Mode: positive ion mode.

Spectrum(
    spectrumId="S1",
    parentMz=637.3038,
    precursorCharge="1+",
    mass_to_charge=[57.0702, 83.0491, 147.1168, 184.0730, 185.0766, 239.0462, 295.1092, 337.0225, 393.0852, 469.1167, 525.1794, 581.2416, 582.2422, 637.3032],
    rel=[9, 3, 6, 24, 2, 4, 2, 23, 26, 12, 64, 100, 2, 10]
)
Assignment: Tentatively CC(C)(C)c1ccc(OP2(=O)OCC3(CO2)COP(=O)(Oc2ccc(C(C)(C)C)cc2C(C)(C)C)OC3)c(C(C)(C)C)c1 (C33H50O8P2, [M+H]+). Class: Organic phosphoric acids and derivatives. Retention 397 s. CE 27.5.
Ranked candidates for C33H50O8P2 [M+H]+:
65% CC(C)(C)c1ccc(OP2(=O)OCC3(CO2)COP(=O)(Oc2ccc(C(C)(C)C)cc2C(C)(C)C)OC3)c(C(C)(C)C)c1
35% something else
Fragment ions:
m/z 637.3032 precursor
m/z 581.2416 C29H43O8P2+ (C4H8 lost)
m/z 525.1794 C25H35O8P2+
m/z 469.1167 C21H27O8P2+
m/z 393.0852 C15H23O8P2+
m/z 337.0225 C11H15O8P2+
m/z 239.0462 C11H12O4P+
m/z 147.1168 C11H15+
m/z 57.0702 C4H9+

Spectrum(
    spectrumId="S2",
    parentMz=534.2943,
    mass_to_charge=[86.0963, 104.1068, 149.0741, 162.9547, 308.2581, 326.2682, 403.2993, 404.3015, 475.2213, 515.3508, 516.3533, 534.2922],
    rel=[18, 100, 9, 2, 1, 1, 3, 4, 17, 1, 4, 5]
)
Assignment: Probably LPC 16:0, C24H50NO7P, as [M+K]+. Retention 398 s. CE 27.5.
Fragment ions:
m/z 534.2922 precursor
m/z 475.2213 C21H41KO7P+ (C3H9N lost)
m/z 104.1068 C5H14NO+
m/z 86.0963 C5H12N+

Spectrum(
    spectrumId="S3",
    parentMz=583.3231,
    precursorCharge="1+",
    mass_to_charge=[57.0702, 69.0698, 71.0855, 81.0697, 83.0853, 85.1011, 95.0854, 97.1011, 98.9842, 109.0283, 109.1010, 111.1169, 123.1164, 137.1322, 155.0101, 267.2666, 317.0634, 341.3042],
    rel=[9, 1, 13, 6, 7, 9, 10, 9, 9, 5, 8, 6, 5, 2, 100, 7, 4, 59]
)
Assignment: A weak lead: LPI 18:0, C27H53O12P, [M+H-H2O]+. Retention 404 s. CE 27.5.
Fragment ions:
m/z 341.3042 C21H41O3+
m/z 317.0634 C9H18O10P+
m/z 155.0101 C3H8O5P+
m/z 123.1164 C9H15+
m/z 111.1169 C8H15+
m/z 109.1010 C8H13+
m/z 109.0283 C6H5O2+
m/z 98.9842 H4O4P+
m/z 97.1011 C7H13+
m/z 95.0854 C7H11+
m/z 85.1011 C6H13+
m/z 83.0853 C6H11+
m/z 81.0697 C6H9+
m/z 71.0855 C5H11+
m/z 57.0702 C4H9+

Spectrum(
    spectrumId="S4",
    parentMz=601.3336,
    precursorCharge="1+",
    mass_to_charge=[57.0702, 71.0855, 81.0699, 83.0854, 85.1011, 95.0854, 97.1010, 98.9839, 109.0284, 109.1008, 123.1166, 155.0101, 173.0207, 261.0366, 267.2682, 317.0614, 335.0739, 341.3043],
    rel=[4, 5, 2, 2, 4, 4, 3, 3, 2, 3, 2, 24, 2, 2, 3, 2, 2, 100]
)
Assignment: Probably LPI 18:0, C27H53O12P, as [M+H]+. Retention 404 s. CE 27.5.
Fragment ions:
m/z 341.3043 C21H41O3+
m/z 155.0101 C3H8O5P+
m/z 71.0855 C5H11+
m/z 57.0702 C4H9+

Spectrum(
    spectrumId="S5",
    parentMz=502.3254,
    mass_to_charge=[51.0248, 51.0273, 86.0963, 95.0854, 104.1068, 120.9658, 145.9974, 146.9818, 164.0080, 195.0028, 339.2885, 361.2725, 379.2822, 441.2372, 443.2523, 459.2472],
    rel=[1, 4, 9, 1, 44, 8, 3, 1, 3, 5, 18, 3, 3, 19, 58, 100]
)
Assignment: Ion formula C24H50NNaO6P+; adduct and structure open. The spectrum may be mixed. Retention 404 s. CE 27.5.
Fragment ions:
m/z 443.2523 C21H41NaO6P+ (C3H9N lost)
m/z 339.2885 C21H39O3+
m/z 195.0028 C3H9NaO6P+
m/z 104.1068 C5H14NO+
m/z 86.0963 C5H12N+

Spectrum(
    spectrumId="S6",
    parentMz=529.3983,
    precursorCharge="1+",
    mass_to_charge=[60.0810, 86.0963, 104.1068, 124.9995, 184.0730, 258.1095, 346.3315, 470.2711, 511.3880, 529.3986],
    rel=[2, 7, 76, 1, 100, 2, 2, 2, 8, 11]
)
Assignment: Tentative formulas, best first: C32H53N2O4+, score 0.71; C25H58N2O7P+, score 0.26. The first would be C32H52N2O4 as [M+H]+. Assuming C32H53N2O4+: fragments: 511.3880 C32H51N2O3+, 104.1068 C5H14NO+, 86.0963 C5H12N+. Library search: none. Retention 405 s. CE 27.5.

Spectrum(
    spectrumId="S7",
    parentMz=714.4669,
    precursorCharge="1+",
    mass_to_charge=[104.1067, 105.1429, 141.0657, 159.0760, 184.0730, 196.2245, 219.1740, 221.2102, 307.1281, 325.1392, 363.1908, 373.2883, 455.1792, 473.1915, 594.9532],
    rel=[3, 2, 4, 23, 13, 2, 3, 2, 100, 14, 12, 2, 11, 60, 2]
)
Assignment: Likely Antioxidant 697, CC(C)(C)c1cc(CCC(=O)OCCNC(=O)C(=O)NCCOC(=O)CCc2cc(C(C)(C)C)c(O)c(C(C)(C)C)c2)cc(C(C)(C)C)c1O (C40H60N2O8, [M+NH4]+). Retention 406 s. CE 27.5.
Ranked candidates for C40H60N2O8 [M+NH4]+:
83% Antioxidant 697, CC(C)(C)c1cc(CCC(=O)OCCNC(=O)C(=O)NCCOC(=O)CCc2cc(C(C)(C)C)c(O)c(C(C)(C)C)c2)cc(C(C)(C)C)c1O
17% something else
Fragment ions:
m/z 473.1915 C24H29N2O8+
m/z 363.1908 C19H27N2O5+
m/z 325.1392 C15H21N2O6+
m/z 307.1281 C15H19N2O5+
m/z 159.0760 C6H11N2O3+
m/z 141.0657 C6H9N2O2+

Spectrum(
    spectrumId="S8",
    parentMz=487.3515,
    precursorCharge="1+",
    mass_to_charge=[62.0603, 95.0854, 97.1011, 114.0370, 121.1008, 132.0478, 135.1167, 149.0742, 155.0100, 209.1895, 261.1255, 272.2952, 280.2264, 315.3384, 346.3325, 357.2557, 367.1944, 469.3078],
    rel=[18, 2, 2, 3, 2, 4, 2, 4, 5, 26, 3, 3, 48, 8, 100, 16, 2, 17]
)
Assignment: Losses from the precursor: C2H8NO4P to 346.3325. Low-mass fragments fit 62.0603 C2H8NO+. No formula scored well. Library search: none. Retention 408 s. CE 27.5.

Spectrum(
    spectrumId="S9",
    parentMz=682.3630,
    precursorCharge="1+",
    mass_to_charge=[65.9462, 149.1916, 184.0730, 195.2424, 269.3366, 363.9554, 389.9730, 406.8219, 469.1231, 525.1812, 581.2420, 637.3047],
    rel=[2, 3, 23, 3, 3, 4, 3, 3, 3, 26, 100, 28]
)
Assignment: Losses from the precursor: C2H7N to 637.3047. Tentative formulas, best first: C31H56NO15+, score 0.74. Assuming C31H56NO15+: fragments: 637.3047 C29H49O15+, 581.2420 C25H41O15+, 525.1812 C21H33O15+. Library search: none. Retention 409 s. CE 27.5.

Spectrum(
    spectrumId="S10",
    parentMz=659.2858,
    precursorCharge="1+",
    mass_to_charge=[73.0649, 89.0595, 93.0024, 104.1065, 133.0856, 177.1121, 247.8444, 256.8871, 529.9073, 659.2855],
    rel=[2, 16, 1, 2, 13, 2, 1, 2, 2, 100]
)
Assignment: Tentatively CC(C)(C)c1ccc(OP2(=O)OCC3(CO2)COP(=O)(Oc2ccc(C(C)(C)C)cc2C(C)(C)C)OC3)c(C(C)(C)C)c1 (C33H50O8P2, [M+Na]+). Another ion of the same compound would help confirm this. Retention 409 s. CE 27.5.
Fragment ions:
m/z 659.2855 precursor
m/z 73.0649 C4H9O+

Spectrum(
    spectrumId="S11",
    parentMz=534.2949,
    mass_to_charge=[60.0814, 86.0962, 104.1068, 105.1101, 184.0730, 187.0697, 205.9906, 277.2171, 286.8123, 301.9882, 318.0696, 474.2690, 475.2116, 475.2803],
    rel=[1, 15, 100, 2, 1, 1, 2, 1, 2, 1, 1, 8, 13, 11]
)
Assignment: Probably LPC 16:0, C24H50NO7P, as [M+K]+. A better scan would help confirm this. Retention 410 s. CE 27.5.
Fragment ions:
m/z 104.1068 C5H14NO+
m/z 86.0962 C5H12N+

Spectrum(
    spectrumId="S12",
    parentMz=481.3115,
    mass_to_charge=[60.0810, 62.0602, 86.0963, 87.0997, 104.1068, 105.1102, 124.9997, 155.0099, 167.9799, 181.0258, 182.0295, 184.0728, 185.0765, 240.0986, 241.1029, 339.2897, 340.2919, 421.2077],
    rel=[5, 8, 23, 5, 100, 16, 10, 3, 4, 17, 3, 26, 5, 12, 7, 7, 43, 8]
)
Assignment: Ion formula C23H47NO7P+; adduct and structure open. The selected precursor is its M+1 isotope peak. The spectrum may be mixed. Retention 411 s. CE 27.5.

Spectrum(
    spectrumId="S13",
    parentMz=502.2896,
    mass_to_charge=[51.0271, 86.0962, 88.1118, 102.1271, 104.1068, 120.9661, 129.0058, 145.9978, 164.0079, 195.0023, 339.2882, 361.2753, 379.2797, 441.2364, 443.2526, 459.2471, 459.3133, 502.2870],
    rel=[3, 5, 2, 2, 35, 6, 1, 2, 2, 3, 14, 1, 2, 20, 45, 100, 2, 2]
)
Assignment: Probably LPE 18:1, C23H46NO7P, as [M+Na]+. Retention 411 s. CE 27.5.
Fragment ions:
m/z 502.2870 precursor
m/z 459.2471 C21H41NaO7P+ (C2H5N lost)
m/z 443.2526 C21H41NaO6P+ (C2H5NO lost)
m/z 441.2364 C21H39NaO6P+ (C2H7NO lost)
m/z 104.1068 C5H14NO+
m/z 86.0962 C5H12N+

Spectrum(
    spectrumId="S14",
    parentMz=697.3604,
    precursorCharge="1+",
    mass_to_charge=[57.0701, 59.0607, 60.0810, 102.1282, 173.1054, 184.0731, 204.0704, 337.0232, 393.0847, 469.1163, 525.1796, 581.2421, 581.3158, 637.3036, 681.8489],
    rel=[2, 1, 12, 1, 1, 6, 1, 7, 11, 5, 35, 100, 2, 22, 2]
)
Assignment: Low-mass fragments fit 60.0810 C3H10N+. Tentative formulas, best first: C38H54N2O8P+, score 0.11. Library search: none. Retention 412 s. CE 27.5.

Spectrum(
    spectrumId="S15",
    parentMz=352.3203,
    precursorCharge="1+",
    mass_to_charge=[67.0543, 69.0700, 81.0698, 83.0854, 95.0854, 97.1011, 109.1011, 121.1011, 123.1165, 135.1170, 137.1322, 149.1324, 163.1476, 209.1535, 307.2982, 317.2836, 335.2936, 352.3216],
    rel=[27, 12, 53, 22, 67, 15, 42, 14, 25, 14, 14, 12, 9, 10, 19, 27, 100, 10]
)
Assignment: A weak lead: FA 22:3, C22H38O2, [M+NH4]+. Retention 412 s. CE 27.5.
Fragment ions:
m/z 352.3216 precursor
m/z 335.2936 C22H39O2+ (NH3 lost)
m/z 317.2836 C22H37O+ (H2O + NH3 lost)
m/z 307.2982 C21H39O+ (CH3NO lost)
m/z 209.1535 C13H21O2+
m/z 163.1476 C12H19+
m/z 149.1324 C11H17+
m/z 137.1322 C10H17+
m/z 135.1170 C10H15+
m/z 123.1165 C9H15+
m/z 121.1011 C9H13+
m/z 109.1011 C8H13+
m/z 97.1011 C7H13+
m/z 95.0854 C7H11+
m/z 83.0854 C6H11+
m/z 81.0698 C6H9+
m/z 69.0700 C5H9+
m/z 67.0543 C5H7+

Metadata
MS platform: Thermo Q Exactive Orbitrap
Method: positive mode
Run type: pooled QC
Run details: treatment: High Fat Diet; material: Heart; sample source: Heart; chromatography: Reversed phase; Imtakt Cadenza CD-C18 (150 x 2.1mm, 3um)
Title: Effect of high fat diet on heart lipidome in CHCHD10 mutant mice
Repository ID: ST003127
